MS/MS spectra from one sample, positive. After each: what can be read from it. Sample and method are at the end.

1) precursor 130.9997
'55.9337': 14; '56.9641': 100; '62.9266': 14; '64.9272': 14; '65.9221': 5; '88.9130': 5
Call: Likely inorganic or metal-containing ion. RT = 0.5 min

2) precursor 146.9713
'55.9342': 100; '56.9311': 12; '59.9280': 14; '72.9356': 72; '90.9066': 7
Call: Tentative composition C5HClN2Na+. Some main peaks are unassigned, so the spectrum may be mixed. RT = 0.5 min

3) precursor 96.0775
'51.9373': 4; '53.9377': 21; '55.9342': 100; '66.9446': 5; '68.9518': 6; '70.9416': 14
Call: Likely inorganic or metal-containing ion. RT = 0.5 min

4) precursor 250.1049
'51.0219': 26 "C4H3+ loss of C9H13NO4"; '53.0153': 25; '77.0379': 59 "C6H5+ loss of C7H11NO4"; '79.0540': 36 "C6H7+ loss of C7H9NO4"; '91.0535': 42 "C7H7+ loss of C6H9NO4"; '94.0365': 26;
'102.0451': 36; '103.0513': 38; '117.0622': 42; '128.0491': 93 "C9H6N+ loss of C4H10O4"; '130.0637': 71 "C9H8N+ loss of C4H8O4"; '143.0711': 100 "C7H11O3+ loss of C6H5NO";
'144.0807': 53 "C10H10N+ loss of C3H6O4"; '158.0575': 26
Call: Tentative composition C13H16NO4+. RT = 0.5 min

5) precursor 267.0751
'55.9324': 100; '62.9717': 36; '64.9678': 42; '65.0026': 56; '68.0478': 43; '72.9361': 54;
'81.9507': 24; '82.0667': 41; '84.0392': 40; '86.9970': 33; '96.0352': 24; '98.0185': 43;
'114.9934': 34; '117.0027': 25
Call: Tentative composition C15H11N2O3+. This scan alone may not settle the call. Some main peaks are unassigned, so the spectrum may be mixed. RT = 0.6 min

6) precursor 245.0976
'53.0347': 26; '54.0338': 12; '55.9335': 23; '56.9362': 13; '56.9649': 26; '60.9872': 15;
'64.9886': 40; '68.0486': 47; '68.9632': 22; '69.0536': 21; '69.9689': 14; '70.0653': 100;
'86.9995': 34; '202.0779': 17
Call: By mass alone: 70.0653 C4H8N+, 54.0338 C3H4N+. Commonly read as 70.0653 (proline immonium), though other structures fit. RT = 0.6 min

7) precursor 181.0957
'51.0194': 6; '53.0373': 23 "C4H5+ loss of C5H8N2O2"; '54.0312': 8; '55.0398': 13; '56.0106': 5; '56.0475': 24;
'68.0478': 19 "C4H6N+ loss of C5H7NO2"; '69.0560': 17; '70.0641': 100 "C4H8N+ loss of C5H5NO2"; '71.0649': 11; '80.0471': 20; '83.0654': 23;
'108.0439': 8 "C6H6NO+ loss of C3H7NO"; '153.0613': 26
Call: Composition C9H13N2O2+; not identified further. This scan alone may not settle the call. RT = 0.6 min

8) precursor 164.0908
'51.0212': 32 "C4H3+ loss of C3H7N5"; '52.0173': 25 "C3H2N+ loss of C4H8N4"; '52.0293': 14; '53.0240': 31; '64.9693': 19; '65.0125': 63 "C3HN2+ loss of C4H9N3";
'66.0196': 100; '67.0308': 24; '70.0624': 17; '77.0135': 24 "C4HN2+ loss of C3H9N3"; '79.0282': 19 "C4H3N2+ loss of C3H7N3"; '80.0399': 15;
'119.0333': 33 "C5H3N4+ loss of C2H7N"; '121.0441': 26
Call: [M+H]+ of C7H9N5, probably 6-dimethylaminopurine, CN(C)c1ncnc2nc[nH]c12. RT = 0.8 min.
Candidates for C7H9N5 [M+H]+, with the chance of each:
  6-dimethylaminopurine, CN(C)c1ncnc2nc[nH]c12: 0.81
  none of these: 0.19

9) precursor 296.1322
'55.0146': 15; '71.0098': 14; '71.0606': 19 "C3H7N2+"; '93.0309': 54; '94.0375': 35; '95.0649': 18;
'108.0432': 49 "C6H6NO+ loss of C6H12N4O3"; '120.0443': 100 "C7H6NO+ loss of C5H12N4O3"; '121.0480': 82; '122.0594': 54 "C7H8NO+ loss of C5H10N4O3"; '123.0644': 27 "C4H11O4+ loss of C8H7N5"; '147.0580': 14;
'162.0753': 14; '164.0913': 40
Call: [M+H]+ of C12H17N5O4, probably N6,N6-Dimethyladenosine, CN(C)c1ncnc2c1ncn2C1OC(CO)C(O)C1O. RT = 0.8 min.
Candidates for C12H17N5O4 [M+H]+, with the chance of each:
  N6,N6-Dimethyladenosine, CN(C)c1ncnc2c1ncn2C1OC(CO)C(O)C1O: 0.74
  none of these: 0.26

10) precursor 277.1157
'51.9389': 21; '53.0375': 23 "C4H5+"; '65.0366': 61; '68.0488': 40 "C4H6N+"; '77.0372': 100 "C6H5+"; '78.0426': 24;
'79.0518': 39; '86.0583': 36 "C4H8NO+ loss of C10H9NO3"; '91.0530': 79 "C7H7+ loss of C7H10N2O4"; '107.0485': 67 "C7H7O+ loss of C7H10N2O3"; '110.0561': 20; '141.0490': 17;
'144.9873': 24; '155.8709': 17
Call: [M+H]+ of C14H16N2O4; a weak lead is cyclo(3-Hydroxy-Pro-Tyr), O=C1NC(Cc2ccc(O)cc2)C(=O)N2CC(O)CC12 or something close to it. RT = 0.8 min.
Candidates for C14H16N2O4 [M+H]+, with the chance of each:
  cyclo(3-Hydroxy-Pro-Tyr), O=C1NC(Cc2ccc(O)cc2)C(=O)N2CC(O)CC12: 0.58
  none of these: 0.42

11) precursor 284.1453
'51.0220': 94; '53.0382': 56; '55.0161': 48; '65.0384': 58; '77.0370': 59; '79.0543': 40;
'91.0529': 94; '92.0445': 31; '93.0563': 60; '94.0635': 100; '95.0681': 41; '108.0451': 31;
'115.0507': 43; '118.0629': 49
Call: By mass alone: 79.0543 C6H7+, 55.0161 C3H3O+. RT = 0.9 min

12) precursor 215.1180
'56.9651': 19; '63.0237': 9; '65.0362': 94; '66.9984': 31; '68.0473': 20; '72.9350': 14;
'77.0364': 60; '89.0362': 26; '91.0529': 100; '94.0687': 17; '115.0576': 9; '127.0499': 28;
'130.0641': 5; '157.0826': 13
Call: Tentative composition C13H15N2O+. This scan alone may not settle the call. Some main peaks are unassigned, so the spectrum may be mixed. RT = 1.1 min

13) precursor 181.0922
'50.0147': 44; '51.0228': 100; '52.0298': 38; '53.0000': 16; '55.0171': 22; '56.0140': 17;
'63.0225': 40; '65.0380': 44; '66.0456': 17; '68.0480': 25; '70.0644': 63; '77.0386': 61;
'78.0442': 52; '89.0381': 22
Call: By mass alone: 70.0644 C4H8N+, 55.0171 C3H3O+. Commonly read as 70.0644 (proline immonium), though other structures fit. RT = 1.1 min

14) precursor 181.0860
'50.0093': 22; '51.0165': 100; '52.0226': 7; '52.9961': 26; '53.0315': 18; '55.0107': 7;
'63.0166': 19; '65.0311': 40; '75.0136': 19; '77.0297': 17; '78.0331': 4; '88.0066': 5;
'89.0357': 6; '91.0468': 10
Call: Tentative composition C10H13O3+. Some main peaks are unassigned, so the spectrum may be mixed. RT = 1.1 min

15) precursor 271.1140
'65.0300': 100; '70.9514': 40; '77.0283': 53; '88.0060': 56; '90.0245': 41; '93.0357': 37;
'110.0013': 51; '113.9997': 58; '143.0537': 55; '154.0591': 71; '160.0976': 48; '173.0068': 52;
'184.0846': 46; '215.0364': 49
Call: Not annotated. RT = 1.2 min

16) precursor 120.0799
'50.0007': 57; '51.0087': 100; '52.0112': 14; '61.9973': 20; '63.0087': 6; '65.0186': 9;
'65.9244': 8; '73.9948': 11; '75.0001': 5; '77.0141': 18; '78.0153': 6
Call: Composition C8H10N+; not identified further. This scan alone may not settle the call. Some main peaks are unassigned, so the spectrum may be mixed. RT = 1.3 min

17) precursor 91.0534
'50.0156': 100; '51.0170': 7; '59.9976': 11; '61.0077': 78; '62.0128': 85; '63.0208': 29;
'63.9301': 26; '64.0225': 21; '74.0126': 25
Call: Composition C7H7+; not identified further. This scan alone may not settle the call. Some main peaks are unassigned, so the spectrum may be mixed. RT = 1.3 min

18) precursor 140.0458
'50.0146': 72; '51.0209': 100; '53.0014': 17; '61.0089': 11; '62.0149': 15; '64.0241': 5;
'65.0383': 13 "C5H5+ loss of C3H2NNa"; '66.0329': 14 "C4H4N+ loss of C4H3Na"; '67.0419': 9; '80.0489': 5 "C5H6N+ loss of C3HNa"
Call: Ion C8H7NNa+, likely [M+Na]+ of C8H7N; structure open. Another ion of the same compound would help confirm this. RT = 1.4 min

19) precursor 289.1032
'53.0360': 26; '64.9674': 41; '77.0363': 100; '79.0520': 48; '80.0548': 32; '90.0451': 52;
'91.0544': 70 "C7H7+ loss of C7H11NaO5"; '103.0530': 32; '119.0504': 27 "C8H7O+ loss of C6H11NaO4"; '128.0574': 27; '177.0720': 24; '219.0932': 28;
'241.0834': 40 "C13H14NaO3+ loss of CH4O2"; '255.0957': 43
Call: Tentative composition C14H18NaO5+. RT = 1.4 min

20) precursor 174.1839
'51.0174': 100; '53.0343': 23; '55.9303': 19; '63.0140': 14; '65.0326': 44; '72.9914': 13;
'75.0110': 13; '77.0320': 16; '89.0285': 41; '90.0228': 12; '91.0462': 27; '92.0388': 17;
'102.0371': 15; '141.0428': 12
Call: Tentative composition C10H24NO+. This scan alone may not settle the call. Some main peaks are unassigned, so the spectrum may be mixed. RT = 1.4 min

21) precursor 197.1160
'51.0231': 47 "C4H3+ loss of C7H14O3"; '52.0232': 11; '65.0379': 55 "C5H5+ loss of C6H12O3"; '68.9984': 23 "C3HO2+ loss of C8H16O"; '77.0367': 100 "C6H5+ loss of C5H12O3"; '78.0452': 11;
'79.0521': 42; '81.0544': 14; '81.9505': 11; '91.0524': 62 "C7H7+ loss of C4H10O3"; '93.0678': 12; '103.0519': 34;
'105.0674': 14; '131.0452': 17
Call: Ion C11H17O3+, likely [M+H]+ of C11H16O3; structure open. This scan alone may not settle the call. RT = 1.4 min

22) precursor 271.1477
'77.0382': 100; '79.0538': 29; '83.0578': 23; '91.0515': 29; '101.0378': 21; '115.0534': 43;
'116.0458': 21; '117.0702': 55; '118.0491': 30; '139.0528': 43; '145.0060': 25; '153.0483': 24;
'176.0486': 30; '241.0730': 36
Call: By mass alone: 117.0702 C9H9+. RT = 1.6 min

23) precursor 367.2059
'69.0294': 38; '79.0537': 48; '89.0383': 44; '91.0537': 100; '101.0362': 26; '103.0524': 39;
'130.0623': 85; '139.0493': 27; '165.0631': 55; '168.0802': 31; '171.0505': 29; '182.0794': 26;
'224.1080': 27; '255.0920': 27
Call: Not annotated. RT = 1.6 min

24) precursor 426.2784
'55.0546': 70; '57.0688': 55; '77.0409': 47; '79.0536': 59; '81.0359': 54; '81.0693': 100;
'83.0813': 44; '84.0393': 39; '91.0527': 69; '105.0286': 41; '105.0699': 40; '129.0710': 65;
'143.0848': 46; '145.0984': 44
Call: By mass alone: 105.0699 C8H9+, 57.0688 C4H9+, 55.0546 C4H7+. RT = 1.6 min

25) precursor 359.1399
'55.0286': 7 "C2H3N2+"; '55.0542': 12 "C4H7+"; '56.0358': 6; '71.0594': 100 "C3H7N2+"; '77.0373': 13 "C6H5+"; '89.0375': 7 "C7H5+";
'121.0099': 5 "C7H5S+"; '133.0110': 4 "C8H5S+"; '149.0054': 8 "C8H5OS+"
Call: Tentative composition C19H23N2O3S+. RT = 1.7 min

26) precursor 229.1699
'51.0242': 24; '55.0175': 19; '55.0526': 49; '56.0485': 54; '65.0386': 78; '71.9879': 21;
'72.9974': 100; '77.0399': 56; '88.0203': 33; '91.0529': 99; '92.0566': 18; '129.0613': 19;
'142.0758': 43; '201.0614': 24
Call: By mass alone: 65.0386 C5H5+, 56.0485 C3H6N+, 55.0526 C4H7+, 51.0242 C4H3+. RT = 1.7 min

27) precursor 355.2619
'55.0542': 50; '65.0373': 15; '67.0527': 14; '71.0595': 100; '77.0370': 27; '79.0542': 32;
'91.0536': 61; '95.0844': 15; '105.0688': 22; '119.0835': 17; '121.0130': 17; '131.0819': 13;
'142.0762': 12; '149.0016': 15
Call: By mass alone: 79.0542 C6H7+, 71.0595 C3H7N2+, 55.0542 C4H7+. RT = 1.7 min

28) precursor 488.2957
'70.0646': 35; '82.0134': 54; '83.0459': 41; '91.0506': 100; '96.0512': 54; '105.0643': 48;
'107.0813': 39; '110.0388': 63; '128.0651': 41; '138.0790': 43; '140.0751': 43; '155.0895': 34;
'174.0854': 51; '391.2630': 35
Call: By mass alone: 105.0643 C3H9N2O2+, 70.0646 C4H8N+. Commonly read as 70.0646 (proline immonium), though other structures fit. RT = 1.7 min

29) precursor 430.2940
'55.0533': 100 "C4H7+"; '67.0530': 64 "C5H7+"; '76.0381': 52 "C2H6NO2+"; '79.0522': 79; '81.0683': 79 "C6H9+"; '91.0520': 62;
'93.0690': 61 "C7H9+"; '95.0828': 45; '105.0684': 84 "C8H9+"; '119.0843': 62 "C9H11+"; '131.0830': 41; '142.0768': 60;
'143.0837': 37 "C11H11+"; '157.1027': 40
Call: Tentative composition C26H40NO4+. RT = 1.7 min

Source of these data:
Sample origin: Antarctic bacteria
Acquired on: Agilent QTOF
Medium: CGA
Study: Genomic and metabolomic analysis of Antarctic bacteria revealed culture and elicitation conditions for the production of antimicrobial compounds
